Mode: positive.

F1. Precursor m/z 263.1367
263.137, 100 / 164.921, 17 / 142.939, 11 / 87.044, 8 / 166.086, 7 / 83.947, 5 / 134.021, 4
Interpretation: Low-mass fragments fit 166.086 C9H12NO2+, 87.044 C4H7O2+. Elutes at 41 s.

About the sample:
Organism or sample type: Homo sapiens
Acquired on: Q Exactive
Preparation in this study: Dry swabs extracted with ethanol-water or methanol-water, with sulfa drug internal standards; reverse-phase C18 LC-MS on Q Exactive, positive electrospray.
Time: day 9
Clinical group: Staphylococcus aureus device infection
Treatment: bacteriophage therapy with antibiotics
Extract: ethanol-water (1:1)
Method: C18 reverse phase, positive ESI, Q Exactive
Material: skin swab
Dataset: Bacteriophage
